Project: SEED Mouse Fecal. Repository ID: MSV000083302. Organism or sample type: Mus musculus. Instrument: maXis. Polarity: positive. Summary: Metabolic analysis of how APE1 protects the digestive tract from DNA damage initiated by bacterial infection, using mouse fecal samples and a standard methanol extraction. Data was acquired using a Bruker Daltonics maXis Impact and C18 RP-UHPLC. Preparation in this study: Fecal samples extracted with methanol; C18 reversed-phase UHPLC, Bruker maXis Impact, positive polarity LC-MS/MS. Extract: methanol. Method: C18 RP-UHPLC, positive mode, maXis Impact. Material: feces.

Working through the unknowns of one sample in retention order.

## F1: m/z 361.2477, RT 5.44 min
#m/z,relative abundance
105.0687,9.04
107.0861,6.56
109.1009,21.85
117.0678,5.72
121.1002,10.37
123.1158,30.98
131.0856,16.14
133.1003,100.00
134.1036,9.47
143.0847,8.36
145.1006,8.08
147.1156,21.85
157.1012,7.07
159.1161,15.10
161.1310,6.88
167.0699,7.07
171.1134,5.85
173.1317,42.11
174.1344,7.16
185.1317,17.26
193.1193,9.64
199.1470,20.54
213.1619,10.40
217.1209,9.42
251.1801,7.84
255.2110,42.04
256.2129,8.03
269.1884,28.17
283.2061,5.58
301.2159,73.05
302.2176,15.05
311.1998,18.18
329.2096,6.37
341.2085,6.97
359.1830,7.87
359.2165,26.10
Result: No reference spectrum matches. Candidate ion formulas, none certain: C21H33N2O3+ 0.42. Small ions: 173.1317 C13H17+, 161.1310 C12H17+, 159.1161 C12H15+, 157.1012 C12H13+, 147.1156 C11H15+, 145.1006 C11H13+, 143.0847 C11H11+, 131.0856 C10H11+, 123.1158 C9H15+, 121.1002 C9H13+, 109.1009 C8H13+, 105.0687 C8H9+.

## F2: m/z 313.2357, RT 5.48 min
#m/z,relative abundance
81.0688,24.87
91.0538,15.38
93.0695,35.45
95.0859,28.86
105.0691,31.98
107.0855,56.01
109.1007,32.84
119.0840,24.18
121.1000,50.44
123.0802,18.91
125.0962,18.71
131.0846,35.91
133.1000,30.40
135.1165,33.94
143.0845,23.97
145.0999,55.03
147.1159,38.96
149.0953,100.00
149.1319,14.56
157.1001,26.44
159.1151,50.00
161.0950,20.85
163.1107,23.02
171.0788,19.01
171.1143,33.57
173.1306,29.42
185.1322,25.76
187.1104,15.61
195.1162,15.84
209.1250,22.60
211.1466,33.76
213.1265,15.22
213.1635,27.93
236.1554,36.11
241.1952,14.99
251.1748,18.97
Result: Likely formula C18H32O4 ([M+H]+, ion C18H33O4+). (p = 0.70).
Peak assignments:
- 213.1635 C16H21+ (C2H12O4 lost)
- 211.1466 C16H19+ (C2H14O4 lost)
- 163.1107 C11H15O+ (C7H18O3 lost)
- 161.0950 C11H13O+ (C7H20O3 lost)
- 159.1151 C12H15+ (C6H18O4 lost)
- 157.1001 C12H13+ (C6H20O4 lost)
- 149.1319 C11H17+ (C7H16O4 lost)
- 149.0953 C10H13O+ (C8H20O3 lost)
- 147.1159 C11H15+ (C7H18O4 lost)
- 145.0999 C11H13+ (C7H20O4 lost)
- 143.0845 C11H11+ (C7H22O4 lost)
- 135.1165 C10H15+ (C8H18O4 lost)
- 131.0846 C10H11+ (C8H22O4 lost)
- 125.0962 C8H13O+ (C10H20O3 lost)
- 123.0802 C8H11O+ (C10H22O3 lost)
- 121.1000 C9H13+ (C9H20O4 lost)
- 119.0840 C9H11+ (C9H22O4 lost)
- 109.1007 C8H13+
- 107.0855 C8H11+
- 105.0691 C8H9+
- 95.0859 C7H11+
- 93.0695 C7H9+
- 91.0538 C7H7+
- 81.0688 C6H9+

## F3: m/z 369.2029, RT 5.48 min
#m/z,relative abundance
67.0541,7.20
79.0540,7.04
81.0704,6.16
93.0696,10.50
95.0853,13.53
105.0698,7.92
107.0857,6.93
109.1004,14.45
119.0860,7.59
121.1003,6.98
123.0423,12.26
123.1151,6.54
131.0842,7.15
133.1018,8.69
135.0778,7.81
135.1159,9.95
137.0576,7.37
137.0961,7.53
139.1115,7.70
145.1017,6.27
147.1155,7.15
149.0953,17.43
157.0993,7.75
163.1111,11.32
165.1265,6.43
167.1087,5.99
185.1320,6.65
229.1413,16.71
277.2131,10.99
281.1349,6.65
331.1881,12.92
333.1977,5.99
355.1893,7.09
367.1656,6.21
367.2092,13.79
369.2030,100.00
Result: Ion formula probably C21H30NaO4+. (p = 0.76).
Peak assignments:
- 369.2030 precursor
- 331.1881 C20H27O4+ (CH3Na lost)
- 229.1413 C12H21O4+ (C9H9Na lost)
- 185.1320 C14H17+ (C7H13NaO4 lost)
- 165.1265 C11H17O+
- 163.1111 C11H15O+
- 149.0953 C10H13O+
- 147.1155 C11H15+
- 139.1115 C9H15O+
- 137.0961 C9H13O+
- 135.1159 C10H15+
- 135.0778 C7H12NaO+
- 131.0842 C10H11+
- 121.1003 C9H13+
- 109.1004 C8H13+
- 107.0857 C8H11+
- 105.0698 C8H9+
- 95.0853 C7H11+
- 93.0696 C7H9+
- 81.0704 C6H9+
- 79.0540 C6H7+
- 67.0541 C5H7+

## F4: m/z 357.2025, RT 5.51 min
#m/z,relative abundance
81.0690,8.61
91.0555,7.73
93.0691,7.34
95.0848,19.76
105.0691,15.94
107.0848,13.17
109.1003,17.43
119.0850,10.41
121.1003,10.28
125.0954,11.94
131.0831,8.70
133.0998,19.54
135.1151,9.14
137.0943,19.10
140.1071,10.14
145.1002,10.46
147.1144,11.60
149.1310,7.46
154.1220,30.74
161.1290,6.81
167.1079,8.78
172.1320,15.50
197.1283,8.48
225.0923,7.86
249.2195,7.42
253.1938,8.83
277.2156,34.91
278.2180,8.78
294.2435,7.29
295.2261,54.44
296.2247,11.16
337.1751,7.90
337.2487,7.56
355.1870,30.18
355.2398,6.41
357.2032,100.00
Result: Ion formula probably C20H30NaO4+. (p = 0.58).
Peak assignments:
- 357.2032 precursor
- 277.2156 C18H29O2+ (C2HNaO2 lost)
- 253.1938 C19H25+ (CH5NaO4 lost)
- 249.2195 C17H29O+ (C3HNaO3 lost)
- 149.1310 C11H17+
- 145.1002 C11H13+
- 125.0954 C8H13O+
- 121.1003 C9H13+
- 119.0850 C9H11+
- 109.1003 C8H13+
- 107.0848 C8H11+
- 105.0691 C8H9+
- 95.0848 C7H11+
- 93.0691 C7H9+
- 81.0690 C6H9+

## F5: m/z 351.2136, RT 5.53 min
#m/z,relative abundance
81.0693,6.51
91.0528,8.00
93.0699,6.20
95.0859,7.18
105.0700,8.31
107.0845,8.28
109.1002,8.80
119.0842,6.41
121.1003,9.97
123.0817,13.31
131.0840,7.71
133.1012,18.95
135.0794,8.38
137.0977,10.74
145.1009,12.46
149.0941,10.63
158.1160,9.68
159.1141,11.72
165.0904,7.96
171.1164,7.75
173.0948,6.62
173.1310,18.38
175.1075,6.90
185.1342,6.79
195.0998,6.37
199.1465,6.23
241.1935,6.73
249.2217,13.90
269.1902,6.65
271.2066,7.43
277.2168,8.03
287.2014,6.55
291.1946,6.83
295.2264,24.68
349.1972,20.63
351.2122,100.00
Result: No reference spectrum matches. No formula scored well. Small ions: 173.1310 C13H17+, 171.1164 C13H15+, 145.1009 C11H13+, 131.0840 C10H11+, 121.1003 C9H13+, 119.0842 C9H11+, 109.1002 C8H13+, 107.0845 C8H11+, 105.0700 C8H9+, 95.0859 C7H11+, 93.0699 C7H9+, 81.0693 C6H9+.

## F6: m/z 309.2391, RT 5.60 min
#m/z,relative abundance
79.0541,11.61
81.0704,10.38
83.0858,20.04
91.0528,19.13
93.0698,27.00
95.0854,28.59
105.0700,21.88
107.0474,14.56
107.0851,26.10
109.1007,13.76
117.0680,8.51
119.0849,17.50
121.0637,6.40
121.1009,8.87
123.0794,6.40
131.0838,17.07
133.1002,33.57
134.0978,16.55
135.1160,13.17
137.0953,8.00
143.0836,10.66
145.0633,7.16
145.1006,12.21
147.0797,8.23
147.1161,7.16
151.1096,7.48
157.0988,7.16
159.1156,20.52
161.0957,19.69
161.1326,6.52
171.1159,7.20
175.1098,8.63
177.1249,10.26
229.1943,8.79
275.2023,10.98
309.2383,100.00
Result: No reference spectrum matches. No formula scored well. Small ions: 109.1007 C8H13+, 107.0851 C8H11+, 105.0700 C8H9+, 95.0854 C7H11+, 93.0698 C7H9+, 83.0858 C6H11+, 79.0541 C6H7+.

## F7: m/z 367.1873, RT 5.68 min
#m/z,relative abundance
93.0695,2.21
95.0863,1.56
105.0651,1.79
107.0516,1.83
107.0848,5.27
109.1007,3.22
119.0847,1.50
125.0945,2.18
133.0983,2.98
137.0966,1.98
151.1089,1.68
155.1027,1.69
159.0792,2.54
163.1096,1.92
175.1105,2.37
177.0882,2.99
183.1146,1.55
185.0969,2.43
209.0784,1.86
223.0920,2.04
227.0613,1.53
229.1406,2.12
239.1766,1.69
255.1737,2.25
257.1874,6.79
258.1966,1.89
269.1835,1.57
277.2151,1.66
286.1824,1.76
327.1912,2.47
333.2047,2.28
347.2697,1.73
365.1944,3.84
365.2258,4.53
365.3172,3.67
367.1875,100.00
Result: Likely formula C21H28O4 ([M+Na]+, ion C21H28NaO4+). (p = 0.84).
Peak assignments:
- 367.1875 precursor
- 258.1966 C18H26O+•
- 255.1737 C18H23O+ (C3H5NaO3 lost)
- 229.1406 C10H22NaO4+ (C11H6 lost)
- 223.0920 C10H16NaO4+ (C11H12 lost)
- 209.0784 C9H14NaO4+ (C12H14 lost)
- 177.0882 C9H14NaO2+ (C12H14O2 lost)
- 175.1105 C12H15O+ (C9H13NaO3 lost)
- 159.0792 C11H11O+
- 155.1027 C7H16NaO2+
- 151.1089 C8H16NaO+
- 125.0945 C8H13O+
- 119.0847 C9H11+
- 109.1007 C8H13+
- 107.0848 C8H11+
- 93.0695 C7H9+
Structure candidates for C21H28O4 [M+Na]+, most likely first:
- 21-hydroxypregn-4-ene-3,11,20-trione, CC12CCC(=O)C=C1CCC1C2C(=O)CC2(C)C(C(=O)CO)CCC12 (34%)
- CC(=O)C12OC1CC1C3CCC4=CC(=O)CCC4(C)C3C(O)CC12C (4%)
- something else (62%)

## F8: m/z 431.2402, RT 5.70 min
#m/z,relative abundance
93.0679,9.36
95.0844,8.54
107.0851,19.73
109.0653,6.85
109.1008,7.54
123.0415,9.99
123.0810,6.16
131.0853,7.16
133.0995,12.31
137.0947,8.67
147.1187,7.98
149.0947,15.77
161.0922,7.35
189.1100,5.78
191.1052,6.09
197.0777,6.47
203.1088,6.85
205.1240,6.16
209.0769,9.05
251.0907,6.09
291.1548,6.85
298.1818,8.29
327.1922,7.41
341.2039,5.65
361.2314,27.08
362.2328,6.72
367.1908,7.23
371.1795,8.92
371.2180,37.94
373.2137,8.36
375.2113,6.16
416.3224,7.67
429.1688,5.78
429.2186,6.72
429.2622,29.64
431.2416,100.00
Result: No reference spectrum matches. No formula scored well. Neutral losses: C2H4O2 to 371.2180. Small ions: 131.0853 C10H11+, 109.1008 C8H13+, 107.0851 C8H11+, 95.0844 C7H11+.

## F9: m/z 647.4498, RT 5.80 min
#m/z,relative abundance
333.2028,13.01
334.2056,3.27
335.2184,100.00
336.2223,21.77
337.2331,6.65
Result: Ion formula probably C36H64NaO8+. (p = 0.80).
Peak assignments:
- 337.2331 C18H34NaO4+

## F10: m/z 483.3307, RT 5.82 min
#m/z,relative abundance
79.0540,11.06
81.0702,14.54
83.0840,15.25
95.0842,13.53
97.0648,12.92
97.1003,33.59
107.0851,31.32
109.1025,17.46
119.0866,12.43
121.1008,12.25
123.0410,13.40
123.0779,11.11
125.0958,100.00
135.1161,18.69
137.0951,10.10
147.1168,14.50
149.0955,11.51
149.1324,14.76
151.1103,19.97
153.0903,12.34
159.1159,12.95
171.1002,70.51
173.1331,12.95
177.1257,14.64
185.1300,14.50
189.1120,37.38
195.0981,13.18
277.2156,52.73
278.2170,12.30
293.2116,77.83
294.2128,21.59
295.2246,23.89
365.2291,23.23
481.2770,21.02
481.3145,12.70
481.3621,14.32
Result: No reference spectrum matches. No formula scored well. Small ions: 159.1159 C12H15+, 149.1324 C11H17+, 149.0955 C10H13O+, 147.1168 C11H15+, 135.1161 C10H15+, 125.0958 C8H13O+, 121.1008 C9H13+, 107.0851 C8H11+, 97.1003 C7H13+, 97.0648 C6H9O+, 95.0842 C7H11+, 81.0702 C6H9+, 79.0540 C6H7+.

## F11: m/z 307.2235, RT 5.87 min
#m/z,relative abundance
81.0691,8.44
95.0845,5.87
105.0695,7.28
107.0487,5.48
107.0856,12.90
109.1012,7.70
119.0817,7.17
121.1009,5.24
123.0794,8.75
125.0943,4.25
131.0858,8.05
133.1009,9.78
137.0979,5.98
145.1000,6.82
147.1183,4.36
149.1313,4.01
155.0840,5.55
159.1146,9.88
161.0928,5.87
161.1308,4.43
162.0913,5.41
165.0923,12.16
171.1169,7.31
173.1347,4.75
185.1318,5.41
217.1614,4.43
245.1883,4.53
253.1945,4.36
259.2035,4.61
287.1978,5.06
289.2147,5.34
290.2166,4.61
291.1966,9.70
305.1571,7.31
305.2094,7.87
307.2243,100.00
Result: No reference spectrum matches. No formula scored well. Small ions: 161.1308 C12H17+, 109.1012 C8H13+, 107.0856 C8H11+, 107.0487 C7H7O+, 105.0695 C8H9+, 95.0845 C7H11+, 81.0691 C6H9+.

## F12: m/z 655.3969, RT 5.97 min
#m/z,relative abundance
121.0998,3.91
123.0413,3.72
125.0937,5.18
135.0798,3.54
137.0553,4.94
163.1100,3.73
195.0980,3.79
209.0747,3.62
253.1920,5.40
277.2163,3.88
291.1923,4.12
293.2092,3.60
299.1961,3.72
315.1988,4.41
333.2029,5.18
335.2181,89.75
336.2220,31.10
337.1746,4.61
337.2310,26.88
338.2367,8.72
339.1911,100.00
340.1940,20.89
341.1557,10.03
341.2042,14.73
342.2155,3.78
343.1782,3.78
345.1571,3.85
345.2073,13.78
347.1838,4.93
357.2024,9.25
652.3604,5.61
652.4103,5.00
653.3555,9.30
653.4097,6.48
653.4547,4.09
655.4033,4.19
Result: Ion formula probably C40H56NaO6+. This scan alone may not settle the call. (p = 0.71).
Peak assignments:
- 347.1838 C20H27O5+
- 339.1911 C20H28NaO3+
- 337.1746 C20H26NaO3+
- 125.0937 C6H14NaO+

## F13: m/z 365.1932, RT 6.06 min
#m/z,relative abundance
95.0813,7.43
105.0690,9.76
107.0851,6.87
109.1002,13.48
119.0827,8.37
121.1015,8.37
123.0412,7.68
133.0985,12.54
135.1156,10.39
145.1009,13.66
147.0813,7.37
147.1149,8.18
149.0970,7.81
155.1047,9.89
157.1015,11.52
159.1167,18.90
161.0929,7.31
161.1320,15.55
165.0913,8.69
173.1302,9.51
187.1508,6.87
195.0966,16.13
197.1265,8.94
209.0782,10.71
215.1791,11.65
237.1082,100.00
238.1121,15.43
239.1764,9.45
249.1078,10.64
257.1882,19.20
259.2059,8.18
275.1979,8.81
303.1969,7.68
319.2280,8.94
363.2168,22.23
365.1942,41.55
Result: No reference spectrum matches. No formula scored well. Small ions: 161.1320 C12H17+, 159.1167 C12H15+, 145.1009 C11H13+, 135.1156 C10H15+, 109.1002 C8H13+, 107.0851 C8H11+, 105.0690 C8H9+.

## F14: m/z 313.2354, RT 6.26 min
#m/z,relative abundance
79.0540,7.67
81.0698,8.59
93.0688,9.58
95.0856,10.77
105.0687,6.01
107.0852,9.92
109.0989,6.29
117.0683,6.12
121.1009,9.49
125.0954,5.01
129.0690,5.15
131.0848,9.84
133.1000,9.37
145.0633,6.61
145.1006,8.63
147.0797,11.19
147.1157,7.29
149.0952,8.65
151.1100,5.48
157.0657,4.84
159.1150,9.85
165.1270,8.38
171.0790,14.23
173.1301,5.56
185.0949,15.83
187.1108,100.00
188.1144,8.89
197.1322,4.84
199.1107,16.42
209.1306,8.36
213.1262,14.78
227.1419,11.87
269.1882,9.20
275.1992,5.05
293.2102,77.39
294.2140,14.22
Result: Likely formula C18H32O4 ([M+H]+, ion C18H33O4+). Much of the strong signal is not assigned to this ion.

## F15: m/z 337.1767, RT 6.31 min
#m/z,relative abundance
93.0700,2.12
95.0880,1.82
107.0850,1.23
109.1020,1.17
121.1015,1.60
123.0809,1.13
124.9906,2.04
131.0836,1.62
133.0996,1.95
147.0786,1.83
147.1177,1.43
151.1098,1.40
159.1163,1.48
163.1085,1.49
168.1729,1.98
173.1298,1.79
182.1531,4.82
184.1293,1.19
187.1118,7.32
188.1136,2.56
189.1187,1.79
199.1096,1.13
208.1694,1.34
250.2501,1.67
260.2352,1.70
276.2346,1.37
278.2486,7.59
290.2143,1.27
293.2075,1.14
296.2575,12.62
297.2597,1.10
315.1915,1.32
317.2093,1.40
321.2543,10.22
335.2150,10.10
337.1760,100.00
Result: Ion formula C20H26NaO3+; adduct and structure open. Another ion of the same compound would help confirm this.
